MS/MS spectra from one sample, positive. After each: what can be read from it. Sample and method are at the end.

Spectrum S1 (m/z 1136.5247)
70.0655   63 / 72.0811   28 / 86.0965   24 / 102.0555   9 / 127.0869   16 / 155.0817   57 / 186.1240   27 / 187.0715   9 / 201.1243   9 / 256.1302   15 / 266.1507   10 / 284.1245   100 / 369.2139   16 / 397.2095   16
Low-mass fragments fit 155.0817 C7H11N2O2+, 127.0869 C6H11N2O+, 102.0555 C4H8NO2+, 86.0965 C5H12N+, 72.0811 C4H10N+, 70.0655 C4H8N+. Commonly read as 86.0965 (leucine or isoleucine immonium), 70.0655 (proline immonium), though other structures fit. Elutes at 5.7 min.

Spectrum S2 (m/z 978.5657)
70.0655   100 C4H8N+ / 86.0967   11 C5H12N+ / 115.0867   20 C5H11N2O+ / 173.1286   6 C8H17N2O2+ / 195.1132   6 C10H15N2O2+ / 198.1243   12 C9H16N3O2+ / 226.1189   41 C10H16N3O3+ / 229.1548   43 C11H21N2O3+ / 243.1097   7 / 326.2075   88 C16H28N3O4+ / 340.1625   28 / 453.2486   7 / 638.1005   5 / 944.2952   5
Ion formula probably C45H76N11O13+. (p = 0.59). Elutes at 5.7 min.

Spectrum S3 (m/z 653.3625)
70.0655   100 C4H8N+ / 72.0810   8 C4H10N+ / 86.0967   15 C5H12N+ / 115.0870   19 C5H11N2O+ / 120.0809   8 C8H10N+ / 136.0758   5 C8H10NO+ / 146.0969   9 C10H12N+ / 198.1241   10 C9H16N3O2+ / 200.1389   8 C9H18N3O2+ / 226.1189   32 C10H16N3O3+ / 229.1557   9 C11H21N2O3+ / 243.1489   9 C15H19N2O+ / 244.1298   6 / 340.1620   14 C14H22N5O5+
Likely formula C29H48N8O9 ([M+H]+, ion C29H49N8O9+). A better scan would help confirm this. (p = 0.83). Elutes at 5.7 min.

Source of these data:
Organism or sample type: Bacteroides thetaiotaomicron
Acquired on: Q Exactive
Preparation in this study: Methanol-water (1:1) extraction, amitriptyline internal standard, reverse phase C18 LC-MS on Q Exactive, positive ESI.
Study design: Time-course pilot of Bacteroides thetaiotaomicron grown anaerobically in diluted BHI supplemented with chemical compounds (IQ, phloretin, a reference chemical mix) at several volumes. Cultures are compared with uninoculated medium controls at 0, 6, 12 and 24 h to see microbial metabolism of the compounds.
This injection: medium: diluted BHI; time: 24 h; method: C18 reverse phase, positive ESI, Q Exactive; dose: 100 uL; material: culture supernatant; extract: methanol-water (1:1); treatment: none (BHI only); setting: anaerobic; strain: VPI-5482
Dataset: Bacteroides thetaiotaomicron
Tags: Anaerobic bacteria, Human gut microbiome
